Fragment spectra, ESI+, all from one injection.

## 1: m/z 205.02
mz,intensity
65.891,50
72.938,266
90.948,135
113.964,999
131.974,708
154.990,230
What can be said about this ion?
Likely inorganic or metal-containing ion. (p = 0.80). RT 7.0 min.

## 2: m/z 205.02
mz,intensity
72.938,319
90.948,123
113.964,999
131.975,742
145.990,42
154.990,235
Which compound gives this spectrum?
Likely inorganic or metal-containing ion. (p = 0.80). RT 7.1 min.

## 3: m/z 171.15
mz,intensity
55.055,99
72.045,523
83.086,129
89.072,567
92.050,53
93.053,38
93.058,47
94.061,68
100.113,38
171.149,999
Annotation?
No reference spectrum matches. No formula scored well. RT 7.1 min.

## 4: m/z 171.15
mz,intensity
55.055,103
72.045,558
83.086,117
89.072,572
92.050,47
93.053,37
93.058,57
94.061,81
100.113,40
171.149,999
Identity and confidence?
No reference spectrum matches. No formula scored well. RT 7.1 min.

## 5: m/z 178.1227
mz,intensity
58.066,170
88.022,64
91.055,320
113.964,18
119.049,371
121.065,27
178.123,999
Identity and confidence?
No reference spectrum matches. No formula scored well. RT 7.1 min.

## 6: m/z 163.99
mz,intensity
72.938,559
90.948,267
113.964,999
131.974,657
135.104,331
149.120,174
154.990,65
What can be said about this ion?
Likely inorganic or metal-containing ion. (p = 0.80). RT 7.1 min.

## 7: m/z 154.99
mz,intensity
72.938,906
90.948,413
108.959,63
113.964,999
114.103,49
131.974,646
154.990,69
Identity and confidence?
Likely inorganic or metal-containing ion. (p = 0.80). RT 7.1 min.

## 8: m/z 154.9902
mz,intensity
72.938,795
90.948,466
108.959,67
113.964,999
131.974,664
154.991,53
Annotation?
Likely inorganic or metal-containing ion. (p = 0.80). RT 7.0 min.

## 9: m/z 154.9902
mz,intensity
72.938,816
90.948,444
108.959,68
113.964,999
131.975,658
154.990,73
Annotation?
Likely inorganic or metal-containing ion. (p = 0.80). RT 7.1 min.

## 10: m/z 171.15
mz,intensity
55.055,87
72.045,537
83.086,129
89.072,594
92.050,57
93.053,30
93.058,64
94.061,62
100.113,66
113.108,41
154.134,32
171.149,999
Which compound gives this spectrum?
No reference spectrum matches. No formula scored well. RT 7.2 min.

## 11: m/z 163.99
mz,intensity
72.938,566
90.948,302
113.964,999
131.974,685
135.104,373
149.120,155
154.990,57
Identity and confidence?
Likely inorganic or metal-containing ion. (p = 0.80). RT 7.0 min.

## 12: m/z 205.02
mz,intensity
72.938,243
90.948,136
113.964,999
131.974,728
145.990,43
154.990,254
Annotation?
Likely inorganic or metal-containing ion. (p = 0.80). RT 7.1 min.

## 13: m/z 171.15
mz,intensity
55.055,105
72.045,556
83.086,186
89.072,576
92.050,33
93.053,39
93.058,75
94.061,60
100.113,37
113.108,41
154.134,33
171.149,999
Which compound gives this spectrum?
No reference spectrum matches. No formula scored well. RT 7.0 min.

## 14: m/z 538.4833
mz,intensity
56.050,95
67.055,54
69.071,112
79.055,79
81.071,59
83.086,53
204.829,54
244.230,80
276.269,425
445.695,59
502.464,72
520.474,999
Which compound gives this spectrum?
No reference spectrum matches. No formula scored well. RT 7.0 min.

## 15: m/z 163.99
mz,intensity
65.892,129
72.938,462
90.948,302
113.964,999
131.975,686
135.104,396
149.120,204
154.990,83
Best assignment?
Likely inorganic or metal-containing ion. (p = 0.80). RT 7.1 min.

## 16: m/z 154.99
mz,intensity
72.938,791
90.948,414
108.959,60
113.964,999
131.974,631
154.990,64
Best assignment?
Likely inorganic or metal-containing ion. (p = 0.80). RT 7.1 min.

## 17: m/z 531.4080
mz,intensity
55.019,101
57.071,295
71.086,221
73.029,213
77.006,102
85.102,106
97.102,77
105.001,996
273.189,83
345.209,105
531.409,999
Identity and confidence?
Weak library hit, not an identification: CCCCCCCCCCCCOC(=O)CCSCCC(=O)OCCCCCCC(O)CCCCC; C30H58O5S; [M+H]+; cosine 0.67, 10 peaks. No formula scored well. RT 7.2 min.

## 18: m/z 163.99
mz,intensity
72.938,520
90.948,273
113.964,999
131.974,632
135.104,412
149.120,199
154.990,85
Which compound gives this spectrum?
Likely inorganic or metal-containing ion. (p = 0.80). RT 7.1 min.

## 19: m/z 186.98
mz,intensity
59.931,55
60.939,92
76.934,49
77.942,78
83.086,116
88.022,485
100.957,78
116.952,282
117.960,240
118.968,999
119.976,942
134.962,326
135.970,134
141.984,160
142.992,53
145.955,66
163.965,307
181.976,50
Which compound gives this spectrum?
Likely inorganic or metal-containing ion. (p = 0.80). RT 7.0 min.

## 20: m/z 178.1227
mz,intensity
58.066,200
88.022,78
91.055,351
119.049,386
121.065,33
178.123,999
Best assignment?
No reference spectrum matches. No formula scored well. RT 7.2 min.

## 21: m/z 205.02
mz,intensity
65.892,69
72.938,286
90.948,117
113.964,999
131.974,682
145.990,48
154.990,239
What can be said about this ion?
Likely inorganic or metal-containing ion. (p = 0.80). RT 7.1 min.

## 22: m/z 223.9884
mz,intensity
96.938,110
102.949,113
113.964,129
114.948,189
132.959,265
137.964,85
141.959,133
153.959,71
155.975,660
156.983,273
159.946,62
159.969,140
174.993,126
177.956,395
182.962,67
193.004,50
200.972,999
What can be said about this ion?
Likely inorganic or metal-containing ion. (p = 0.80). RT 7.1 min.

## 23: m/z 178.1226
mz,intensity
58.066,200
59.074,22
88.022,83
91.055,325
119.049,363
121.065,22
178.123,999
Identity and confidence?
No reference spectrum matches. No formula scored well. RT 7.0 min.

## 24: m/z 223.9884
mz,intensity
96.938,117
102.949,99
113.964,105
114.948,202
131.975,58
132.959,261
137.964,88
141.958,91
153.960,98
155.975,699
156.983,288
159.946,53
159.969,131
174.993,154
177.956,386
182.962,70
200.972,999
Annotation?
Likely inorganic or metal-containing ion. (p = 0.80). RT 7.0 min.

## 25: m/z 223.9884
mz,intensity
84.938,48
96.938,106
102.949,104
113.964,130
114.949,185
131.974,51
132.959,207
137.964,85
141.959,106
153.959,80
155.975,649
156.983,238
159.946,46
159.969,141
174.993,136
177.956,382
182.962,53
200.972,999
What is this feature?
Likely inorganic or metal-containing ion. (p = 0.80). RT 7.0 min.

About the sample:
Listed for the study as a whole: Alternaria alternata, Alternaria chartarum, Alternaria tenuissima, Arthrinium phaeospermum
Mass spectrometer: Q Exactive Plus
Preparation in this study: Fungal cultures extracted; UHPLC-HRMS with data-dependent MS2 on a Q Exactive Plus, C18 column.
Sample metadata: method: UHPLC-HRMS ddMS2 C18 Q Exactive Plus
Dataset: environmental fungi dataset 01
Repository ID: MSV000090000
